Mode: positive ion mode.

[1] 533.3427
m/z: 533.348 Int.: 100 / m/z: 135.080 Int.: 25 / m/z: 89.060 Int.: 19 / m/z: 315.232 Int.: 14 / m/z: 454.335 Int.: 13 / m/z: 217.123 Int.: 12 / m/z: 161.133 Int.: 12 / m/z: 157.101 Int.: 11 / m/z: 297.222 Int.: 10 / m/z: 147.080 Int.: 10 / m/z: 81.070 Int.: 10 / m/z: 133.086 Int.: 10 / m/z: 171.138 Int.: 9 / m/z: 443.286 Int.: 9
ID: Fragments with one fitting formula: 161.133 C12H17+, 157.101 C12H13+, 89.060 C4H9O2+, 81.070 C6H9+. Formula candidates: C26H49N2O9+, score 0.44. Elutes at 4.8 min.

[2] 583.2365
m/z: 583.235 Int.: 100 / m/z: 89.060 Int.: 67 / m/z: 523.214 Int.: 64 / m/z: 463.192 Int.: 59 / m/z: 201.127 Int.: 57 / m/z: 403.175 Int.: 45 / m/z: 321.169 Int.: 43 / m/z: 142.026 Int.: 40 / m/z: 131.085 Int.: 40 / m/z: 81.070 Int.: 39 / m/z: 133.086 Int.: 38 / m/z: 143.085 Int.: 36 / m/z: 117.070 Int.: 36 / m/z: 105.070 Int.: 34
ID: Losses from the precursor: C2H4O2 to 523.214, C6H12O6 to 403.175. Fragments with one fitting formula: 143.085 C11H11+, 131.085 C10H11+, 117.070 C9H9+, 105.070 C8H9+, 89.060 C4H9O2+, 81.070 C6H9+. Elutes at 4.8 min.

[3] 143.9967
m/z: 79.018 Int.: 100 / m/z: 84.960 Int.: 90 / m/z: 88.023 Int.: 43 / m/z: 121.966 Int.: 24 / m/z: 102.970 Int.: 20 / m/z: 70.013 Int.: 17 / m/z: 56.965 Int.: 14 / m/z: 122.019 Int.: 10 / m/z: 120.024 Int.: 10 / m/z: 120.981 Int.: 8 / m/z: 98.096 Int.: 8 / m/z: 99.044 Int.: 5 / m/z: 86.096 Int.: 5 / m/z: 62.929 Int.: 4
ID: Fragments with one fitting formula: 79.018 C5H3O+. Elutes at 4.9 min.

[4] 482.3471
m/z: 411.290 Int.: 100 = C27H39O3+ (loss of H9NO3) / m/z: 429.300 Int.: 61 = C27H41O4+ (loss of 2 H2O + NH3) / m/z: 365.283 Int.: 32 = C26H37O+ / m/z: 95.086 Int.: 31 = C7H11+ / m/z: 145.101 Int.: 28 = C11H13+ / m/z: 159.117 Int.: 26 = C12H15+ / m/z: 447.302 Int.: 26 / m/z: 329.210 Int.: 25 / m/z: 89.060 Int.: 25 / m/z: 227.163 Int.: 24 = C13H23O3+ / m/z: 383.294 Int.: 24 = C26H39O2+ (loss of CH9NO4) / m/z: 81.070 Int.: 24 = C6H9+ / m/z: 121.101 Int.: 23 = C9H13+ / m/z: 441.195 Int.: 23
ID: C27H48NO6+; most likely C27H44O6 as [M+NH4]+. No structure assigned. A better scan would help confirm this. Elutes at 4.9 min.

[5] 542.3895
m/z: 225.185 Int.: 100 = C14H25O2+ / m/z: 59.050 Int.: 41 = C3H7O+ / m/z: 243.195 Int.: 16 = C14H27O3+ / m/z: 89.060 Int.: 15 = C4H9O2+ / m/z: 117.091 Int.: 11 = C6H13O2+ / m/z: 133.086 Int.: 9 / m/z: 81.070 Int.: 6 = C6H9+ / m/z: 226.188 Int.: 6 / m/z: 95.085 Int.: 5 = C7H11+ / m/z: 163.148 Int.: 4 / m/z: 83.086 Int.: 3 / m/z: 243.159 Int.: 3 / m/z: 107.086 Int.: 3 / m/z: 57.034 Int.: 3
ID: C26H56NO10+; most likely C26H52O10 as [M+NH4]+. No structure assigned. Elutes at 4.9 min.

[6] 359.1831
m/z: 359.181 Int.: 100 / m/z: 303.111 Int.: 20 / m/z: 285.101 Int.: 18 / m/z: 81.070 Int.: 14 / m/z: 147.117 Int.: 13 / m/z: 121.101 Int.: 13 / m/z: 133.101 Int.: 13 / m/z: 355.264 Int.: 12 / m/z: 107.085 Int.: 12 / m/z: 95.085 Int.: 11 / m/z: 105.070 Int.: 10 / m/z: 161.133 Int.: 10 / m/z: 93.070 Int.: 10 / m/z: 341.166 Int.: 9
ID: Fragments with one fitting formula: 161.133 C12H17+, 147.117 C11H15+, 121.101 C9H13+, 107.085 C8H11+, 105.070 C8H9+, 95.085 C7H11+, 93.070 C7H9+, 81.070 C6H9+. Elutes at 4.9 min.

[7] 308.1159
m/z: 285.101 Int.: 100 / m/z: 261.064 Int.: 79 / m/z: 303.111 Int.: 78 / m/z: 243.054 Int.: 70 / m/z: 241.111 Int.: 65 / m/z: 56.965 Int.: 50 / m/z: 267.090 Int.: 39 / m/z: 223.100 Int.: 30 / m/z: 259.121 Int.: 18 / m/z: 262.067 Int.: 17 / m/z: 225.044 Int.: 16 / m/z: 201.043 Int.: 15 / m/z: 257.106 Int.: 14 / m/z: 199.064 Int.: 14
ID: Reads as metal adduct ion. Elutes at 4.9 min.

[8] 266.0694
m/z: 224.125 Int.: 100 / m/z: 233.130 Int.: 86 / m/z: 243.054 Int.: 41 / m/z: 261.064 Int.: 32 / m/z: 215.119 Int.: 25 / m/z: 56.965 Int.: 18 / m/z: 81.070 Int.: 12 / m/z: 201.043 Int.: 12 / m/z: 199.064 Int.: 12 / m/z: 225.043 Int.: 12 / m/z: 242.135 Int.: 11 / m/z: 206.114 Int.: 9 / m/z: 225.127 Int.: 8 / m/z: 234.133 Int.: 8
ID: Reads as metal adduct ion. A better scan would help confirm this. Elutes at 4.9 min.

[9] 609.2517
m/z: 609.252 Int.: 100 = C28H42NaO13+ (precursor) / m/z: 143.086 Int.: 88 = C11H11+ / m/z: 549.230 Int.: 67 = C26H38NaO11+ (loss of C2H4O2) / m/z: 227.143 Int.: 59 = C16H19O+ / m/z: 489.209 Int.: 40 / m/z: 105.070 Int.: 38 = C8H9+ / m/z: 169.101 Int.: 36 = C13H13+ / m/z: 117.070 Int.: 27 = C9H9+ / m/z: 129.070 Int.: 27 = C10H9+ / m/z: 429.187 Int.: 23 = C22H30NaO7+ / m/z: 131.086 Int.: 22 = C10H11+ / m/z: 141.070 Int.: 21 = C11H9+ / m/z: 95.049 Int.: 20 = C6H7O+ / m/z: 89.060 Int.: 20 = C4H9O2+
ID: C28H42NaO13+; most likely C28H42O13 as [M+Na]+. No structure assigned. Elutes at 4.9 min.

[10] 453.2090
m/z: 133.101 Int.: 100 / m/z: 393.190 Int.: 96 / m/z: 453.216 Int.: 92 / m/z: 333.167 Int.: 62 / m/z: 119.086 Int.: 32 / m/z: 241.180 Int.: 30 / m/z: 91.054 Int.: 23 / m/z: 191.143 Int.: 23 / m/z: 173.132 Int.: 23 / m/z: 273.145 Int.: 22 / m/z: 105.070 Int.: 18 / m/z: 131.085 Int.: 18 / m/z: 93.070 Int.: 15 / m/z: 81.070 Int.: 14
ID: Losses from the precursor: C2H4O2 to 393.190, C6H12O6 to 273.145. Fragments with one fitting formula: 173.132 C13H17+, 131.085 C10H11+, 119.086 C9H11+, 105.070 C8H9+, 93.070 C7H9+, 91.054 C7H7+, 81.070 C6H9+. Elutes at 4.9 min.

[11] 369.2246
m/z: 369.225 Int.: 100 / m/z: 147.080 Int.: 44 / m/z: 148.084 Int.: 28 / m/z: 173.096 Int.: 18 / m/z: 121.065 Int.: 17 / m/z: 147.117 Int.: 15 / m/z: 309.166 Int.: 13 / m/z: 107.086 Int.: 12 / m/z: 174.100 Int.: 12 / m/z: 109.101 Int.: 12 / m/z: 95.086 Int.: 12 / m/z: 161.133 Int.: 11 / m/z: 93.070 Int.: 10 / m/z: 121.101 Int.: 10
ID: Fragments with one fitting formula: 161.133 C12H17+, 147.117 C11H15+, 121.101 C9H13+, 109.101 C8H13+, 107.086 C8H11+, 95.086 C7H11+, 93.070 C7H9+. Elutes at 5.0 min.

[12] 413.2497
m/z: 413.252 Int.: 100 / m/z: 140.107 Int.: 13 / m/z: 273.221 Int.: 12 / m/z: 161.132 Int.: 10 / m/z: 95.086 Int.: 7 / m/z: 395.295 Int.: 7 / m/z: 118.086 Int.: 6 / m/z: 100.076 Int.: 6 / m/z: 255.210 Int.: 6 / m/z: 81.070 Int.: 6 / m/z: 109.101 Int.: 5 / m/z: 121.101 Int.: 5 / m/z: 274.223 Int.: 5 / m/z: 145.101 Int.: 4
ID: Fragments with one fitting formula: 161.132 C12H17+, 145.101 C11H13+, 121.101 C9H13+, 118.086 C5H12NO2+, 109.101 C8H13+, 95.086 C7H11+, 81.070 C6H9+. Elutes at 5.0 min.

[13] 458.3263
m/z: 458.329 Int.: 100 = C28H44NO4+ (precursor) / m/z: 389.131 Int.: 24 / m/z: 412.147 Int.: 7 / m/z: 194.118 Int.: 6 = C11H16NO2+ / m/z: 89.060 Int.: 6 / m/z: 95.085 Int.: 5 = C7H11+ / m/z: 201.163 Int.: 4 = C15H21+ / m/z: 133.086 Int.: 4 / m/z: 182.118 Int.: 4 = C10H16NO2+ / m/z: 81.070 Int.: 4 = C6H9+ / m/z: 187.148 Int.: 4 = C14H19+ / m/z: 107.085 Int.: 4 = C8H11+ / m/z: 109.101 Int.: 4 = C8H13+ / m/z: 121.101 Int.: 3 = C9H13+
ID: Ion formula probably C28H44NO4+. Elutes at 5.0 min.

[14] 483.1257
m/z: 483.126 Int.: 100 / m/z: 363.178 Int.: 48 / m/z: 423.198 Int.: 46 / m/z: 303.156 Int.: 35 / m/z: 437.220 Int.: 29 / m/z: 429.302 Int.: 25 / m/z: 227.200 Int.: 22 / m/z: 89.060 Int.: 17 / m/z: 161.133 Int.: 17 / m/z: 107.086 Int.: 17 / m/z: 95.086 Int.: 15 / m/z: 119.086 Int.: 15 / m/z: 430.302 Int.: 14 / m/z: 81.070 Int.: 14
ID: Fragments with one fitting formula: 161.133 C12H17+, 119.086 C9H11+, 107.086 C8H11+, 95.086 C7H11+, 89.060 C4H9O2+, 81.070 C6H9+. Elutes at 5.0 min.

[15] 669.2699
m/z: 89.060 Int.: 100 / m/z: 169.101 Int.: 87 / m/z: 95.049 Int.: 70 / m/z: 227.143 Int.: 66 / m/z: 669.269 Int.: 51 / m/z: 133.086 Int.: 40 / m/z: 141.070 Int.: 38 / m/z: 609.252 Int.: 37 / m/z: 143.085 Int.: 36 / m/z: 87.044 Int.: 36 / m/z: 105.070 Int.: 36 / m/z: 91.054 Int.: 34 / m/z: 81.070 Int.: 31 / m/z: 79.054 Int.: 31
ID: Formula candidates: C27H45N2O17+, score 0.78; C39H41O10+, score 0.18. If C27H45N2O17+: main product ions: 609.252 C25H41N2O15+, 227.143 C16H19O+, 169.101 C13H13+, 143.085 C11H11+, 141.070 C11H9+, 105.070 C8H9+, 95.049 C6H7O+, 91.054 C7H7+, 89.060 C4H9O2+, 87.044 C4H7O2+, 81.070 C6H9+, 79.054 C6H7+. Elutes at 5.0 min.

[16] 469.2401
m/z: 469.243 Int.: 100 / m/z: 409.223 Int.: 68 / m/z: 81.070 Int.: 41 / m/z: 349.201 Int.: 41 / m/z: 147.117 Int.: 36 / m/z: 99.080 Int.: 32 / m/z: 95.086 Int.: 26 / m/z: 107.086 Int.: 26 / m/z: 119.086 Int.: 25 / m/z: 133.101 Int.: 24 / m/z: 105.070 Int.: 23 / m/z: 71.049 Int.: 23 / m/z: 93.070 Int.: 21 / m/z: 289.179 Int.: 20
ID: Losses from the precursor: C6H12O6 to 289.179. Fragments with one fitting formula: 147.117 C11H15+, 119.086 C9H11+, 107.086 C8H11+, 105.070 C8H9+, 95.086 C7H11+, 93.070 C7H9+, 81.070 C6H9+, 71.049 C4H7O+. Elutes at 5.0 min.

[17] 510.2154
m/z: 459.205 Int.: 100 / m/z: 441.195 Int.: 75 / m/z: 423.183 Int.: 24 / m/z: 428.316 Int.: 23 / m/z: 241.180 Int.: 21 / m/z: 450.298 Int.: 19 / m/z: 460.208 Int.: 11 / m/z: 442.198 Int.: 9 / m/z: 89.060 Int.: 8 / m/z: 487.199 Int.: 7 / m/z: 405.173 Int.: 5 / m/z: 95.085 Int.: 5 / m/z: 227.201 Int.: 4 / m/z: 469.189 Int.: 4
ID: Fragments with one fitting formula: 95.085 C7H11+, 89.060 C4H9O2+. Formula candidates: C25H36NO8S+, score 0.33. Elutes at 5.0 min.

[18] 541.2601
m/z: 241.180 Int.: 100 = C14H25O3+ / m/z: 541.257 Int.: 42 / m/z: 85.065 Int.: 29 = C5H9O+ / m/z: 89.060 Int.: 25 = C4H9O2+ / m/z: 481.243 Int.: 23 = C25H37O9+ (loss of C2H4O2) / m/z: 242.183 Int.: 22 / m/z: 81.070 Int.: 22 = C6H9+ / m/z: 93.070 Int.: 20 = C7H9+ / m/z: 421.221 Int.: 19 = C23H33O7+ / m/z: 225.185 Int.: 18 = C14H25O2+ / m/z: 159.117 Int.: 18 = C12H15+ / m/z: 95.086 Int.: 17 = C7H11+ / m/z: 107.086 Int.: 15 = C8H11+ / m/z: 131.086 Int.: 13 = C10H11+
ID: Ion formula probably C27H41O11+. A better scan would help confirm this. Elutes at 5.0 min.

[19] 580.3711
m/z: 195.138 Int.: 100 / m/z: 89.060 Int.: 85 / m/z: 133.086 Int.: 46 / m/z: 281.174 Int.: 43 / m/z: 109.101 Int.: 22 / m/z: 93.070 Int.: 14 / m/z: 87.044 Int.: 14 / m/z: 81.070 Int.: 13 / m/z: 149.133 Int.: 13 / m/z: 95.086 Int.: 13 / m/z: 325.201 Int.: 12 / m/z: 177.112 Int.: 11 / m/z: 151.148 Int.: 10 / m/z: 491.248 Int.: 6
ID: Fragments with one fitting formula: 151.148 C11H19+, 149.133 C11H17+, 109.101 C8H13+, 95.086 C7H11+, 93.070 C7H9+, 89.060 C4H9O2+, 87.044 C4H7O2+, 81.070 C6H9+. Formula candidates: C28H54NO11+, score 0.11. Elutes at 5.0 min.

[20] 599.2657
m/z: 89.060 Int.: 100 = C4H9O2+ / m/z: 599.264 Int.: 85 = C27H44NaO13+ (precursor) / m/z: 81.070 Int.: 66 = C6H9+ / m/z: 133.086 Int.: 60 / m/z: 539.247 Int.: 53 = C25H40NaO11+ (loss of C2H4O2) / m/z: 93.070 Int.: 50 = C7H9+ / m/z: 241.180 Int.: 49 = C14H25O3+ / m/z: 95.085 Int.: 43 = C7H11+ / m/z: 79.054 Int.: 42 = C6H7+ / m/z: 109.065 Int.: 39 = C7H9O+ / m/z: 105.070 Int.: 35 = C8H9+ / m/z: 133.101 Int.: 35 / m/z: 107.086 Int.: 35 = C8H11+ / m/z: 199.148 Int.: 33 = C15H19+
ID: Ion formula probably C27H44NaO13+. This ion alone may not settle the call. Elutes at 5.0 min.

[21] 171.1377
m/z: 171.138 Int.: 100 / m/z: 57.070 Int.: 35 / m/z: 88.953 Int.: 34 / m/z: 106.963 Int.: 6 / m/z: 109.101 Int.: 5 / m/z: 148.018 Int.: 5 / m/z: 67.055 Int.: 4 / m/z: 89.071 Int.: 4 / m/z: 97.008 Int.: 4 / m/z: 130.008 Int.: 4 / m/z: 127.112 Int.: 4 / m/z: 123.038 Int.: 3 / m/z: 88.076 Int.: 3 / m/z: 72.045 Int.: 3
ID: The ion is C10H19O2+. May be an in-source fragment. Elutes at 5.0 min.

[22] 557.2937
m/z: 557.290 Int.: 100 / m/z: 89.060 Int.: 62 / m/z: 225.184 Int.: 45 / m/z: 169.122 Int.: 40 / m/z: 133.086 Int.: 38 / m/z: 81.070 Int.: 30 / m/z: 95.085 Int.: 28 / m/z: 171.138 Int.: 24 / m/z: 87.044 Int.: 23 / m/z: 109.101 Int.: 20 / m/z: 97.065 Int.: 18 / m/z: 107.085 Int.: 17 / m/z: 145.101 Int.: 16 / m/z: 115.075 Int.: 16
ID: Fragments with one fitting formula: 145.101 C11H13+, 109.101 C8H13+, 107.085 C8H11+, 97.065 C6H9O+, 95.085 C7H11+, 89.060 C4H9O2+, 87.044 C4H7O2+, 81.070 C6H9+. Elutes at 5.1 min.

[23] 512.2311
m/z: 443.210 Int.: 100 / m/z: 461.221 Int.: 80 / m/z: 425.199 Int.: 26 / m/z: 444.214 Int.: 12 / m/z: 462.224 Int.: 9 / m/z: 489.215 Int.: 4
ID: Formula candidates: C25H38NO8S+, score 0.47. Elutes at 5.1 min.

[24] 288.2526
m/z: 288.253 Int.: 100 = C16H34NO3+ (precursor) / m/z: 88.076 Int.: 37 = C4H10NO+ / m/z: 242.248 Int.: 35 = C15H32NO+ (loss of CH2O2) / m/z: 90.977 Int.: 19 / m/z: 74.060 Int.: 14 = C3H8NO+ / m/z: 120.066 Int.: 7 = C4H10NO3+ / m/z: 81.070 Int.: 6 = C6H9+ / m/z: 95.085 Int.: 6 = C7H11+ / m/z: 57.070 Int.: 6 = C4H9+ / m/z: 270.242 Int.: 5 = C16H32NO2+ (loss of H2O) / m/z: 71.086 Int.: 5 = C5H11+ / m/z: 220.934 Int.: 5 / m/z: 69.070 Int.: 5 = C5H9+ / m/z: 102.055 Int.: 4 = C4H8NO2+
ID: C16H34NO3+; most likely C16H33NO3 as [M+H]+. No structure assigned. Elutes at 5.1 min.
Candidates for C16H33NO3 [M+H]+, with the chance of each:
- 2-[dodecyl(2-hydroxyethyl)amino]acetic acid, CCCCCCCCCCCCN(CCO)CC(=O)O, p=0.25
- other, p=0.75

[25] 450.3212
m/z: 414.300 Int.: 100 = C26H40NO3+ (loss of 2 H2O) / m/z: 152.057 Int.: 45 / m/z: 339.269 Int.: 34 = C24H35O+ / m/z: 76.039 Int.: 26 = C2H6NO2+ / m/z: 175.148 Int.: 25 = C13H19+ / m/z: 321.257 Int.: 24 = C24H33+ / m/z: 277.096 Int.: 21 / m/z: 83.049 Int.: 19 = C5H7O+ / m/z: 215.179 Int.: 18 = C16H23+ / m/z: 95.085 Int.: 18 = C7H11+ / m/z: 81.070 Int.: 17 = C6H9+ / m/z: 147.117 Int.: 16 = C11H15+ / m/z: 107.086 Int.: 16 = C8H11+ / m/z: 119.086 Int.: 16 = C9H11+
ID: Tentatively glycodeoxycholic acid, CC(CCC(=O)NCC(=O)O)C1CCC2C3CCC4CC(O)CCC4(C)C3CC(O)C12C (C26H43NO5, [M+H]+). Elutes at 5.1 min.
Candidates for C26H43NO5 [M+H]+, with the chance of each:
- glycodeoxycholic acid, CC(CCC(=O)NCC(=O)O)C1CCC2C3CCC4CC(O)CCC4(C)C3CC(O)C12C, p=0.62
- Glycoursodeoxycholic acid, CC(CCC(=O)NCC(=O)O)C1CCC2C3C(O)CC4CC(O)CCC4(C)C3CCC12C, p=0.06
- other, p=0.32

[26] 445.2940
m/z: 147.080 Int.: 100 = C10H11O+ / m/z: 173.096 Int.: 84 = C12H13O+ / m/z: 409.274 Int.: 48 = C27H37O3+ (loss of 2 H2O) / m/z: 171.080 Int.: 47 = C12H11O+ / m/z: 97.101 Int.: 33 = C7H13+ / m/z: 107.085 Int.: 31 = C8H11+ / m/z: 95.085 Int.: 29 = C7H11+ / m/z: 249.185 Int.: 27 = C16H25O2+ / m/z: 225.127 Int.: 27 = C16H17O+ / m/z: 187.112 Int.: 26 = C13H15O+ / m/z: 81.070 Int.: 24 = C6H9+ / m/z: 109.101 Int.: 22 = C8H13+ / m/z: 211.112 Int.: 19 = C15H15O+ / m/z: 159.080 Int.: 19 = C11H11O+
ID: Ion formula probably C27H41O5+. Elutes at 5.1 min.
Candidates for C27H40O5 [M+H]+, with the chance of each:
- CCCC(C)OC1CC2C3CCC4=CC(=O)C=CC4(C)C3C(O)CC2(C)C1(C)C(=O)CO, p=0.10
- other, p=0.90

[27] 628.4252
m/z: 241.180 Int.: 100 = C14H25O3+ / m/z: 89.060 Int.: 21 = C4H9O2+ / m/z: 129.091 Int.: 14 = C7H13O2+ / m/z: 133.086 Int.: 13 / m/z: 242.183 Int.: 6 / m/z: 95.086 Int.: 5 = C7H11+ / m/z: 85.065 Int.: 4 = C5H9O+ / m/z: 57.070 Int.: 4 / m/z: 81.070 Int.: 3 / m/z: 87.044 Int.: 3
ID: C30H62NO12+; most likely C30H58O12 as [M+NH4]+. No structure assigned. Elutes at 5.1 min.

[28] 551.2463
m/z: 551.244 Int.: 100 = C26H40NaO11+ (precursor) / m/z: 491.224 Int.: 65 = C24H36NaO9+ (loss of C2H4O2) / m/z: 431.204 Int.: 42 / m/z: 371.183 Int.: 29 = C20H28NaO5+ / m/z: 215.128 Int.: 27 = C11H19O4+ / m/z: 171.117 Int.: 23 = C13H15+ / m/z: 145.101 Int.: 23 = C11H13+ / m/z: 131.085 Int.: 21 = C10H11+ / m/z: 89.060 Int.: 19 = C4H9O2+ / m/z: 105.070 Int.: 19 = C8H9+ / m/z: 91.054 Int.: 18 = C7H7+ / m/z: 119.085 Int.: 16 = C9H11+ / m/z: 93.070 Int.: 16 = C7H9+ / m/z: 81.070 Int.: 15 = C6H9+
ID: Ion formula probably C26H40NaO11+. Elutes at 5.1 min.

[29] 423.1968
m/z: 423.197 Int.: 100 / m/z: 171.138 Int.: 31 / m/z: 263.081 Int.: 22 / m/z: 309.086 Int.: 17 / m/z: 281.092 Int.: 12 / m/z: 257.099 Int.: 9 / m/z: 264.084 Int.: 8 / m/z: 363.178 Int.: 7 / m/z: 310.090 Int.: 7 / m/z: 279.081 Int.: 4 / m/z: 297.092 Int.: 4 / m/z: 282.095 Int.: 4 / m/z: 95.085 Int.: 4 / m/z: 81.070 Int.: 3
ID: C20H32NaO8+; most likely C20H32O8 as [M+Na]+. No structure assigned. Elutes at 5.2 min.

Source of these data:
Species: Homo sapiens
Instrument: Q Exactive
Study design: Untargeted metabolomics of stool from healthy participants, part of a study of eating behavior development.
Extract: ethanol-water (9:1)
Method: C18 RP-UHPLC, Q Exactive, positive mode
Clinical group: healthy
Material: stool
Data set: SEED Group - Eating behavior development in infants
Tags: Metabolomics
MassIVE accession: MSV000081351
